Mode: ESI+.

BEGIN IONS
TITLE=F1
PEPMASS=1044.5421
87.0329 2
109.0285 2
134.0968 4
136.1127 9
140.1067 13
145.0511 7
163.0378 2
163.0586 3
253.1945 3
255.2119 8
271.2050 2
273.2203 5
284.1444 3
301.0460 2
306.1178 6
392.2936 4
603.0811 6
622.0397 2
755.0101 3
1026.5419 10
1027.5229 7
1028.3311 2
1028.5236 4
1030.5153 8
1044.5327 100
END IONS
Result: Small ions: 134.0968 C9H12N+, 109.0285 C6H5O2+. Retention 2.4 min.

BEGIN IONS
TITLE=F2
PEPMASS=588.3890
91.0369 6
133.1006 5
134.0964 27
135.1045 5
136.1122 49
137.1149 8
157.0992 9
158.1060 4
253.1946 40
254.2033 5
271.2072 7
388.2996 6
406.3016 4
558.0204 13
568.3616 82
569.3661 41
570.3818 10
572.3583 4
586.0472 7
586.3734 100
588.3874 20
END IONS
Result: Small ions: 136.1122 C9H14N+, 134.0964 C9H12N+, 133.1006 C10H13+. Retention 2.3 min.

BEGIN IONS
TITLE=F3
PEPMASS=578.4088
114.0907 2 C6H12NO+
126.1263 1 C8H16N+
145.0491 1 C6H9O4+
145.1002 1 C11H13+
147.1159 2 C11H15+
157.1004 1 C12H13+
159.1165 1 C12H15+
161.1315 4 C12H17+
173.1329 1 C13H17+
253.1947 3 C19H25+
255.2106 15 C19H27+
256.2135 3
273.2212 2 C19H29O+
414.3371 1 C27H44NO2+
435.2740 4 C25H39O6+
436.2773 1
474.3578 1 C29H48NO4+
558.3788 2
559.3780 1
560.3940 9 C33H54NO6+ loss of H2O
561.3969 4
576.3885 20
578.4038 100 precursor
END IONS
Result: Ion C33H56NO7+, likely [M+H]+ of C33H55NO7; structure open. Retention 2.7 min.
Chance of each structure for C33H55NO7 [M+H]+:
  CC1CCC2(NC1)OC1CC3C4CCC5CC(OC6OC(CO)C(O)C(O)C6O)CCC5(C)C4CCC3(C)C1C2C, p=0.47
  Capsicastrine, CC1CCC(C(C)C2C(O)CC3C4CC=C5CC(OC6OC(CO)C(O)C(O)C6O)CCC5(C)C4CCC32C)NC1, p=0.19
  other, p=0.34

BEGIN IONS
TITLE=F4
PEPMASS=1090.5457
145.0482 8 C6H9O4+
149.0950 6 C10H13O+
163.0589 7 C6H11O5+
253.1940 15 C19H25+
271.2074 7
295.1020 6 C11H19O9+
365.2825 6 C26H37O+
383.2942 5 C26H39O2+
394.3113 5 C27H40NO+
412.3204 6 C27H42NO2+
1030.5189 100 C50H80NO21+ loss of C2H4O2
1031.5222 48
1032.5225 19
1072.5325 5 C52H82NO22+ loss of H2O
1090.5388 91 precursor
END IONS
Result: Ion C52H84NO23+, likely [M+H]+ of C52H83NO23; structure open. Retention 2.6 min.
Chance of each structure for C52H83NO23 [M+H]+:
  CC(=O)OC1CC(C)CNC12OC1CC3C4CC=C5CC(OC6OC(CO)C(OC7OC(CO)C(O)C(OC8OCC(O)C(O)C8O)C7OC7OC(CO)C(O)C(O)C7O)C(O)C6O)CCC5(C)C4CCC3(C)C1C2C (in silico), p=0.20
  other, p=0.80

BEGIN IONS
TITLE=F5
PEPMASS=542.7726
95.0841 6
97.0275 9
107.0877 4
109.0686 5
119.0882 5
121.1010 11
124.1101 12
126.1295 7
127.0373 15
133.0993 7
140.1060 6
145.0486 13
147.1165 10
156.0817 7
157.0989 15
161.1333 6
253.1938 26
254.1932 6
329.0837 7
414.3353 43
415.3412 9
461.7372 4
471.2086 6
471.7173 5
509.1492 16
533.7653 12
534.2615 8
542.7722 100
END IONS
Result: Small ions: 147.1165 C11H15+, 121.1010 C9H13+. Retention 2.6 min.

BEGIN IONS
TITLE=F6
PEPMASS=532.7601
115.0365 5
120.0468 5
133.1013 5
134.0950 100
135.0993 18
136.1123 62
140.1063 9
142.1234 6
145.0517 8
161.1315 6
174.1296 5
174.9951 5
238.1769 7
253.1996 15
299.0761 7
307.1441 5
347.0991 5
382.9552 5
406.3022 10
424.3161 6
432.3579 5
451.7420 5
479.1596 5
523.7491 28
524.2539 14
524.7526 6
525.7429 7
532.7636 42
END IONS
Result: Small ions: 161.1315 C12H17+, 136.1123 C9H14N+, 133.1013 C10H13+. Retention 2.3 min.

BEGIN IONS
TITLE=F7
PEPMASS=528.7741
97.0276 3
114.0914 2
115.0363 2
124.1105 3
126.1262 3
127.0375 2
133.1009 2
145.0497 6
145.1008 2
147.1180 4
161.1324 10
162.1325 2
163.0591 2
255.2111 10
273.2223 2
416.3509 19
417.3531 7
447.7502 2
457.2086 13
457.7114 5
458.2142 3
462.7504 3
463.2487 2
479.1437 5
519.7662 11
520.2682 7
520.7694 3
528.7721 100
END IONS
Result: Small ions: 161.1324 C12H17+, 145.1008 C11H13+, 133.1009 C10H13+, 114.0914 C6H12NO+. Retention 2.2 min.

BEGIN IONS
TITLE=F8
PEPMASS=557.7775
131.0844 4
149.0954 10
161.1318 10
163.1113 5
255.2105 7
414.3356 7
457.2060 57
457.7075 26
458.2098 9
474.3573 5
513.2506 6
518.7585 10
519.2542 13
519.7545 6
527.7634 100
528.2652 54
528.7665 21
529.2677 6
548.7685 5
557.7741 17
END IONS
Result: Losses from the precursor: CH2O to 527.7634. Small ions: 161.1318 C12H17+. Retention 2.7 min.

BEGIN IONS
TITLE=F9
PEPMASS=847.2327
97.0266 15
237.0727 5
303.0497 100 C15H11O7+
304.0562 13 C15H12O7+•
305.0537 7
END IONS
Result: Tentatively CC1OC(OCC2OC(Oc3c(-c4ccc(O)c(O)c4)oc4cc(O)cc(O)c4c3=O)C(OC3OCC(O)(COC(=O)c4ccccc4)C3O)C(O)C2O)C(O)C(O)C1O or a related isomer (C39H42O21, [M+H]+). Retention 2.5 min.
Chance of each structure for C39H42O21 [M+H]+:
  CC1OC(OCC2OC(Oc3c(-c4ccc(O)c(O)c4)oc4cc(O)cc(O)c4c3=O)C(OC3OCC(O)(COC(=O)c4ccccc4)C3O)C(O)C2O)C(O)C(O)C1O, p=0.42
  other, p=0.58

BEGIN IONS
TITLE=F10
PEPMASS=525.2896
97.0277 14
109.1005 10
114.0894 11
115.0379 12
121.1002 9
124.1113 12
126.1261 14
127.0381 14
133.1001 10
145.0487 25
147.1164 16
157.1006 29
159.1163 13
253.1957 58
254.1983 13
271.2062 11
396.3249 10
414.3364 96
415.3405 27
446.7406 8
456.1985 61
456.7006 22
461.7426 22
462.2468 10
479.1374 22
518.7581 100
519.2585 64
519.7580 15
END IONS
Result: Small ions: 159.1163 C12H15+, 157.1006 C12H13+, 147.1164 C11H15+, 133.1001 C10H13+, 124.1113 C8H14N+, 121.1002 C9H13+, 115.0379 C5H7O3+, 109.1005 C8H13+. Retention 2.7 min.

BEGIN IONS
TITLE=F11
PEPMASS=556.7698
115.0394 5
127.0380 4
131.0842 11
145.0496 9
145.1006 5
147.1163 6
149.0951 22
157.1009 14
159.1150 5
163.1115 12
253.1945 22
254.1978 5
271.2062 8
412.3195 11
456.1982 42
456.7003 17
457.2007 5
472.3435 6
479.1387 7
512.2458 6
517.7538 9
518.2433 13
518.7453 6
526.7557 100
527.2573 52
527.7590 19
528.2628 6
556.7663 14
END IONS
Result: Losses from the precursor: CH2O to 526.7557. Small ions: 157.1009 C12H13+, 147.1163 C11H15+, 145.1006 C11H13+. Retention 2.6 min.

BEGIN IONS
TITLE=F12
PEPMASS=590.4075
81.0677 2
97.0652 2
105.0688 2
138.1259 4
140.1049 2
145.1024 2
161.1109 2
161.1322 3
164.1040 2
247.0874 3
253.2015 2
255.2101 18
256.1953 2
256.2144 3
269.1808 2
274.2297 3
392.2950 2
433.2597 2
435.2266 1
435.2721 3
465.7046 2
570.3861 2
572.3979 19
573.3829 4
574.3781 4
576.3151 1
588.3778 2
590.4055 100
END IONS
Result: Best ion formula, uncertain: C34H56NO7+. This scan alone may not settle the call. Retention 2.4 min.

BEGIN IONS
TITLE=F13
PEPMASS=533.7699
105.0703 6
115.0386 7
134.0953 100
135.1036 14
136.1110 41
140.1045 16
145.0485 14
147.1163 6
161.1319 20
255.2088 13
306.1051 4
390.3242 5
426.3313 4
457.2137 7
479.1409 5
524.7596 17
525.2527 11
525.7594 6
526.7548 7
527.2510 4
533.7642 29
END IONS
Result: Small ions: 161.1319 C12H17+, 147.1163 C11H15+, 136.1110 C9H14N+, 134.0953 C9H12N+, 115.0386 C5H7O3+, 105.0703 C8H9+. Retention 2.4 min.

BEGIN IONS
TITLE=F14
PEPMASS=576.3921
97.0269 1
109.1021 1
114.0914 1 C6H12NO+
124.1097 2
133.1041 1
143.0841 1 C11H11+
145.1026 1
147.1146 2
157.1000 5 C12H13+
159.1148 2
171.1167 1 C13H15+
211.1500 1
225.1614 1
251.1780 1 C19H23+
253.1949 15 C19H25+
254.1978 4
271.2069 4
272.2092 2
396.3247 1 C27H42NO+
412.3230 1
433.2596 2 C25H37O6+
434.2618 1
472.3445 2
558.3784 12 C33H52NO6+ loss of H2O
559.3815 5
560.3835 2
574.3741 1
576.3892 100 precursor
END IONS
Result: Best ion formula, uncertain: C33H54NO7+. This scan alone may not settle the call. Retention 2.6 min.
Chance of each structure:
  3beta-{O-glucopyranosyloxy}-22alphaN-spirosol-5-ene, CC1CCC2(NC1)OC1CC3C4CC=C5CC(OC6OC(CO)C(O)C(O)C6O)CCC5(C)C4CCC3(C)C1C2C as [M+H]+, p=0.15
  CC1CCC2(OC1)OC1CC3C4CC=C5CC(OC6OC(CO)C(O)C(O)C6N)CCC5(C)C4CCC3(C)C1C2C as [M+H]+, p=0.08
  CC1CCC2(OC1)OC1CC3C4CC=C5CC(OC6OC7COC(C7O)C6O)CCC5(C)C4CCC3(C)C1C2C as [M+NH4]+, p=0.07
  other, p=0.70

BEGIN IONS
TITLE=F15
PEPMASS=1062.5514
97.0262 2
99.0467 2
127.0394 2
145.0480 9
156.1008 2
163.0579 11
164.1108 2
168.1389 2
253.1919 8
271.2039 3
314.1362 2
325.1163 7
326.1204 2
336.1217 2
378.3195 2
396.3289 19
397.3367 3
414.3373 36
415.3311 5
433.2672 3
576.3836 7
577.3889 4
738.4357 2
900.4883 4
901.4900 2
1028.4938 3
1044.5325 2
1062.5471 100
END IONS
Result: Best ion formula, uncertain: C51H84NO22+. This scan alone may not settle the call. Retention 2.6 min.

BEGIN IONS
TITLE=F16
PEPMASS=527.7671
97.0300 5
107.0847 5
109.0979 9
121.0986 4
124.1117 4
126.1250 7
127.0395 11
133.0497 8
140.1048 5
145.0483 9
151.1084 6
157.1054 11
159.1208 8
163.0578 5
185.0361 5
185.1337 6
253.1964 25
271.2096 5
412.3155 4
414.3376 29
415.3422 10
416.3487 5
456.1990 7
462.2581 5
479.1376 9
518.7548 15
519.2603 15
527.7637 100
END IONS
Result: Small ions: 127.0395 C6H7O3+, 124.1117 C8H14N+, 107.0847 C8H11+. Retention 2.6 min.

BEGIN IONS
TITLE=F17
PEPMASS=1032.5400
115.0379 1 C5H7O3+
127.0381 1 C6H7O3+
133.0488 1 C5H9O4+
145.0488 2 C6H9O4+
163.0589 2 C6H11O5+
253.1952 2 C19H25+
254.1985 1
259.0807 1 C11H15O7+
271.2057 1 C19H27O+
295.1021 1 C11H19O9+
325.1125 1 C12H21O10+
396.3256 6 C27H42NO+
397.3292 2
414.3360 11 C27H44NO2+
415.3400 3
576.3893 5 C33H54NO7+
577.3916 2
870.4832 1 C44H72NO16+
900.4922 1 C45H74NO17+
1014.5276 1 C50H80NO20+ loss of H2O
1032.5349 100 precursor
END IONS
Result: Tentatively CC1CC(O)C2C(C)C3C(CC4C5CC=C6CC(OC7OC(CO)C(OC8OC(CO)C(O)C(OC9OCC(O)C(O)C9O)C8OC8OC(CO)C(O)C(O)C8O)C(O)C7O)CCC6(C)C5CCC43C)N2C1 or a related isomer (C50H81NO21, [M+H]+). Likely class: Steroids and steroid derivatives. Retention 2.6 min.
Chance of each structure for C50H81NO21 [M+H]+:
  Dehydrotomatine, CC1CCC2(NC1)OC1CC3C4CC=C5CC(OC6OC(CO)C(OC7OC(CO)C(O)C(OC8OCC(O)C(O)C8O)C7OC7OC(CO)C(O)C(O)C7O)C(O)C6O)CCC5(C)C4CCC3(C)C1C2C, p=0.29
  CC1CCC2(C)C(=NC1)OC1CC3C4CCC5CC(OC6OC(CO)C(OC7OC(CO)C(O)C(OC8OCC(O)C(O)C8O)C7OC7OC(CO)C(O)C(O)C7O)C(O)C6O)CCC5(C)C4CCC3(C)C12, p=0.09
  CC1CC(O)C2C(C)C3C(CC4C5CC=C6CC(OC7OC(CO)C(OC8OC(CO)C(O)C(OC9OCC(O)C(O)C9O)C8OC8OC(CO)C(O)C(O)C8O)C(O)C7O)CCC6(C)C5CCC43C)N2C1, p=0.06
  other, p=0.56

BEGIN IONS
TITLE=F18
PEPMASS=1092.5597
145.0488 5 C6H9O4+
149.0956 4 C10H13O+
163.0597 6 C6H11O5+
255.2109 6 C19H27+
273.2212 6 C19H29O+
1032.5338 86 C50H82NO21+ loss of C2H4O2
1033.5367 44 C50H83NO21+•
1034.5404 15
1092.5537 100 precursor
END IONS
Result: Best ion formula, uncertain: C52H86NO23+. Retention 2.7 min.
Chance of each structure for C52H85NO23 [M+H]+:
  CC(=O)OC1CC(C)CNC12OC1CC3C4CCC5CC(OC6OC(CO)C(OC7OC(CO)C(O)C(OC8OCC(O)C(O)C8O)C7OC7OC(CO)C(O)C(O)C7O)C(O)C6O)CCC5(C)C4CCC3(C)C1C2C, p=0.40
  other, p=0.60

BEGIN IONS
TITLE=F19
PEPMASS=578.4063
114.0916 1 C6H12NO+
126.1269 1 C8H16N+
145.0479 1
145.0998 1 C11H13+
147.1161 3 C11H15+
159.1151 2
161.1323 5 C12H17+
255.2107 20 C19H27+
256.2133 4
273.2238 2
435.2732 4 C25H39O6+
436.2753 1
560.3930 9 C33H54NO6+ loss of H2O
561.4000 3 C33H55NO6+•
576.3861 6
578.4045 100 precursor
END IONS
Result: [M+H]+ of C33H55NO7; probably CC1CCC2(NC1)OC1CC3C4CCC5CC(OC6OC(CO)C(O)C(O)C6O)CCC5(C)C4CCC3(C)C1C2C or a near isomer. Likely class: Steroids and steroid derivatives. Retention 2.2 min.
Chance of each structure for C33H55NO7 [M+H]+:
  CC1CCC2(NC1)OC1CC3C4CCC5CC(OC6OC(CO)C(O)C(O)C6O)CCC5(C)C4CCC3(C)C1C2C, p=0.71
  other, p=0.29

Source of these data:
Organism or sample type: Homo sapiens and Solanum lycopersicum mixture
MS platform: maXis
Material: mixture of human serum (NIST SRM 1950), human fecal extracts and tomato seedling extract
Extract: 70/30 methanol/water, SPE Oasis HLB
Serum percent: 0
Data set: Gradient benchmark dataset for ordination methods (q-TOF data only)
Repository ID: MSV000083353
